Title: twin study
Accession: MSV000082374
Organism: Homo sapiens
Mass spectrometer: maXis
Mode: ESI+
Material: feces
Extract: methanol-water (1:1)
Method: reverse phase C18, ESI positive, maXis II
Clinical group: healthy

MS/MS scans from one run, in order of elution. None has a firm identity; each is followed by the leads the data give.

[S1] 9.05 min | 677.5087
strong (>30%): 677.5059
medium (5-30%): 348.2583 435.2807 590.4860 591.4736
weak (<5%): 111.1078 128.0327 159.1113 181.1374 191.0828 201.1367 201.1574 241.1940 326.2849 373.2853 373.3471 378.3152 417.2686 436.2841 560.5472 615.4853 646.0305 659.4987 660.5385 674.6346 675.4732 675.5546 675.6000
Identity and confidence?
Ion formula C37H70N2NaO7+; adduct and structure open. This scan alone may not settle the call.

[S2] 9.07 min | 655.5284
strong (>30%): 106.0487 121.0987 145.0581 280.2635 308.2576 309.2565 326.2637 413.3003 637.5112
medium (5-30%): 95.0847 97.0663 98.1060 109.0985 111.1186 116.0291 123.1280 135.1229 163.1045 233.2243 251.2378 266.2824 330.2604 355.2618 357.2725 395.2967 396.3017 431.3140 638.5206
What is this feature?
Ion C37H71N2O7+, likely [M+H]+ of C37H70N2O7; structure open. Class: Carboxylic acids and derivatives. Estimated probability 0.95.
Possible structures for C37H70N2O7 [M+H]+ (probability): CC(C)CCCCCCCCCCCC(=O)OC(CCCCCCCCCCCC(C)C)CC(=O)NCC(=O)NC(CO)C(=O)O 0.30; NAGlySer 15:0/17:0, CCCCCCCCCCCCCCC(=O)OC(CCCCCCCC)CCCCCCCC(=O)NCC(=O)NC(CO)C(=O)O 0.13; other 0.57
Peaks: 95.0847: C7H11+; 106.0487: C3H8NO3+; 233.2243: C17H29+; 266.2824: C18H36N+; 280.2635: C18H34NO+; 308.2576: C19H34NO2+; 309.2565: C23H33+; 355.2618: C24H35O2+; 357.2725: C19H37N2O4+; 395.2967: C20H43O7+; 413.3003: C22H41N2O5+; 637.5112: C37H69N2O6+ (H2O lost); 638.5206: C37H70N2O6+•

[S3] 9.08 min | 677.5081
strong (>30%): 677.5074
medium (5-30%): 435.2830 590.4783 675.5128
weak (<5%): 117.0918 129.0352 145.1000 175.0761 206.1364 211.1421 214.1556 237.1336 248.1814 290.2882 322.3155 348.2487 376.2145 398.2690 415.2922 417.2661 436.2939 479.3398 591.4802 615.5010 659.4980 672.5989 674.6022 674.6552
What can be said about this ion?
Tentative composition C37H70N2NaO7+.

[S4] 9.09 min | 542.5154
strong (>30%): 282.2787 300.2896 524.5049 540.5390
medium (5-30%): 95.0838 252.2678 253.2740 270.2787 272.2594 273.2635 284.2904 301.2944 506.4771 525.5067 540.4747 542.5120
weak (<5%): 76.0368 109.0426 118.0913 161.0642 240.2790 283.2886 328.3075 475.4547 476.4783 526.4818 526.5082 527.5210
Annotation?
Ion formula C33H68NO4+; adduct and structure open. This scan alone may not settle the call.

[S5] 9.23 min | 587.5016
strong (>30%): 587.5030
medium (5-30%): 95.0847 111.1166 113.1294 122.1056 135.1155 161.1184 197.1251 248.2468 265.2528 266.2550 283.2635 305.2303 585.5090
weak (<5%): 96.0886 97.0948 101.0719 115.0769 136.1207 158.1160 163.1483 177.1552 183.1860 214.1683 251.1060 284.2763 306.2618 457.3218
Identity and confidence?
Small ions: 135.1155 C10H15+, 111.1166 C8H15+, 95.0847 C7H11+.

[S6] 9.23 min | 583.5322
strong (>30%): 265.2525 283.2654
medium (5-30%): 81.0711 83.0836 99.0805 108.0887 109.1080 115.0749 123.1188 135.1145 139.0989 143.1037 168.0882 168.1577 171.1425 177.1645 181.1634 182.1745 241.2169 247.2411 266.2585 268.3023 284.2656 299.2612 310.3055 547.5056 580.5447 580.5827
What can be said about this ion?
Ion formula C36H71O5+; adduct and structure open. This scan alone may not settle the call.

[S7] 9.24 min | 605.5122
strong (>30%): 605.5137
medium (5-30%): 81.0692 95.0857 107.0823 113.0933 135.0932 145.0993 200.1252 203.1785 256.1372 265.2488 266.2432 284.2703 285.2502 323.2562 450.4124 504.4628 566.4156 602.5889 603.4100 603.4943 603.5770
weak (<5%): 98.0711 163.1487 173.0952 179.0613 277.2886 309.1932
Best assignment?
Small ions: 95.0857 C7H11+, 81.0692 C6H9+.

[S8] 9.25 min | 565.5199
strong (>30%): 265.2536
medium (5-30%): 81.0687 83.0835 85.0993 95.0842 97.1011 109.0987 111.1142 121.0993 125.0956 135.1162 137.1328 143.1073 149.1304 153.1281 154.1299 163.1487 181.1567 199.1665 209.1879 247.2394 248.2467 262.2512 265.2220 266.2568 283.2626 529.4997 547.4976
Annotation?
Ion formula C36H69O4+; adduct and structure open. This scan alone may not settle the call.

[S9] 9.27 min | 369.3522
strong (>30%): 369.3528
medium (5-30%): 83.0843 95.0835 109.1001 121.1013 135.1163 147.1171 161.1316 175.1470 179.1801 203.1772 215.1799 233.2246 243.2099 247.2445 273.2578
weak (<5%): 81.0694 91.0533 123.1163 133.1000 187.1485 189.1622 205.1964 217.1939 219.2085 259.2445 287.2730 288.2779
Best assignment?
Small ions: 161.1316 C12H17+, 135.1163 C10H15+, 133.1000 C10H13+, 123.1163 C9H15+, 121.1013 C9H13+, 109.1001 C8H13+, 91.0533 C7H7+, 81.0694 C6H9+. Possible markers: 91.0533 (benzyl or tropylium).

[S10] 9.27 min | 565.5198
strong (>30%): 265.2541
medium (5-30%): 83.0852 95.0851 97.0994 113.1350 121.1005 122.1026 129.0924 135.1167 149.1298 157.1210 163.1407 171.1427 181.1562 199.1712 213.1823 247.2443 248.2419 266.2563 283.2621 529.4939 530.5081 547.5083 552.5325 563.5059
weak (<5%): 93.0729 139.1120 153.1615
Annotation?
Ion formula C36H69O4+; adduct and structure open. This scan alone may not settle the call.

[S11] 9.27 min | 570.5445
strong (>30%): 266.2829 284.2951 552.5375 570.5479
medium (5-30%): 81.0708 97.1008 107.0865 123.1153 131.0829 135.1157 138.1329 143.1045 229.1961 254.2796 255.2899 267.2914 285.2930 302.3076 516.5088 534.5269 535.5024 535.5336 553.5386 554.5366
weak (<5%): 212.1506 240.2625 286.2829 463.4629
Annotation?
Small ions: 135.1157 C10H15+, 97.1008 C7H13+.

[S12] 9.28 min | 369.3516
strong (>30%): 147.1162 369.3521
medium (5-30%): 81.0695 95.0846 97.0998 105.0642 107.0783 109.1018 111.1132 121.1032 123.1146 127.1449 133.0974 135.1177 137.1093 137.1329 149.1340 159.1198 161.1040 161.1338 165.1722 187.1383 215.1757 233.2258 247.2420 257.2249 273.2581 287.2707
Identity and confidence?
Small ions: 147.1162 C11H15+, 95.0846 C7H11+, 81.0695 C6H9+.

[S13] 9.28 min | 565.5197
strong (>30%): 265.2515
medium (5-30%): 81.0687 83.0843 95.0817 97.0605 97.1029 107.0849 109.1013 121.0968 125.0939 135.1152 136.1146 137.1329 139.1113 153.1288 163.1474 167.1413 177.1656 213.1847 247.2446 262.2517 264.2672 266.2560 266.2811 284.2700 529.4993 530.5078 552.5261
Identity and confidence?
Ion formula C36H69O4+; adduct and structure open. This scan alone may not settle the call. Estimated probability 0.94.
Peaks: 81.0687: C6H9+; 83.0843: C6H11+; 107.0849: C8H11+; 109.1013: C8H13+; 135.1152: C10H15+; 139.1113: C9H15O+; 163.1474: C12H19+; 167.1413: C11H19O+; 213.1847: C13H25O2+; 265.2515: C18H33O+

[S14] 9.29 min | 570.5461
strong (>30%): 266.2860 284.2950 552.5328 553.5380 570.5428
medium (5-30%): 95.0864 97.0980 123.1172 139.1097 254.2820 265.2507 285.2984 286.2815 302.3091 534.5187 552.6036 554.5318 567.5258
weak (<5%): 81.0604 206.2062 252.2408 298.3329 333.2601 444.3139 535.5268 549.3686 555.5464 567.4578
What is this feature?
Ion formula C35H72NO4+; adduct and structure open. This scan alone may not settle the call.

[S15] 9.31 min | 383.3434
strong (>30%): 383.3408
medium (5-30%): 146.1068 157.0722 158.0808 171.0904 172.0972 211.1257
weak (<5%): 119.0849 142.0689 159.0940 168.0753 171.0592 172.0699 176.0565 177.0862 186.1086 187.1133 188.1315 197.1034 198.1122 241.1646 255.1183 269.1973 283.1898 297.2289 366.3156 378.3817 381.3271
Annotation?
Tentative composition C26H43N2+. This scan alone may not settle the call.

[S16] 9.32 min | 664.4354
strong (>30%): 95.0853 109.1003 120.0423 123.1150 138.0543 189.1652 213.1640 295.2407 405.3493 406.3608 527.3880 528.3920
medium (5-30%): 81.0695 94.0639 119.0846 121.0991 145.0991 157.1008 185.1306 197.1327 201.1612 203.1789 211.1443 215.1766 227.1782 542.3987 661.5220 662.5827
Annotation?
Ion C44H58NO4+, likely [M+H]+ of C44H57NO4; structure open. Estimated probability 0.87.
Possible structures (probability): Zucchini factor B, CC1(COC(=O)c2ccccc2)CCC2(C)CCC3(C)C4=CCC5C(C)(CCC(OC(=O)c6ccc(N)cc6)C5(C)C)C4=CCC3(C)C2C1 as [M+H]+ 0.50; 7-Epizucchini factor A, CC1(COC(=O)c2ccccc2)CCC2(C)CCC3(C)C4=C(CCC3(C)C2C1)C1(C)CCC(OC(=O)c2ccc(N)cc2)C(C)(C)C1CC4O as [M+H-H2O]+ 0.05; other 0.45
Peaks: 81.0695: C6H9+; 94.0639: C6H8N+; 95.0853: C7H11+; 109.1003: C8H13+; 119.0846: C9H11+; 138.0543: C7H8NO2+; 157.1008: C12H13+; 185.1306: C14H17+; 203.1789: C15H23+; 227.1782: C17H23+; 295.2407: C22H31+; 405.3493: C30H45+; 527.3880: C37H51O2+; 542.3987: C37H52NO2+

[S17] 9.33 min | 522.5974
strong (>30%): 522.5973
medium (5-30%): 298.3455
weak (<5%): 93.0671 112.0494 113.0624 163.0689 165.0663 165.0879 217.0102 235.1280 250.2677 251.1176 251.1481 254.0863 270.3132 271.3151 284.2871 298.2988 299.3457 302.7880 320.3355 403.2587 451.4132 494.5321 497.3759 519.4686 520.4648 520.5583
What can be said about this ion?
Ion formula C36H76N+; adduct and structure open.

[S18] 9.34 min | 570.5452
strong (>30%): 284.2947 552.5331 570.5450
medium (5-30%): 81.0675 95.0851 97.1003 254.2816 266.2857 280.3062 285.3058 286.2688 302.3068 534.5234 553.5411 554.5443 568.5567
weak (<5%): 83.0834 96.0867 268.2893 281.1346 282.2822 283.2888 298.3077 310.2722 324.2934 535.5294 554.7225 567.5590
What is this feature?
A weak lead: Cer 35:0;O3, C35H71NO4, [M+H]+. Estimated probability 0.50.
Peaks: 95.0851: C7H11+; 97.1003: C7H13+; 284.2947: C18H38NO+; 298.3077: C19H40NO+; 534.5234: C35H68NO2+ (2 H2O lost); 552.5331: C35H70NO3+ (H2O lost); 570.5450: precursor

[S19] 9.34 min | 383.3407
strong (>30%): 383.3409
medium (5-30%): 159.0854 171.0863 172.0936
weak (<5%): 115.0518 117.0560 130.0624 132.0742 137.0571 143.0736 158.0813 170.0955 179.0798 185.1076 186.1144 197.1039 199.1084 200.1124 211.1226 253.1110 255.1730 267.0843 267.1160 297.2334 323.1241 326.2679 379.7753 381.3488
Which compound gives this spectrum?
Tentative composition C26H43N2+. This scan alone may not settle the call.
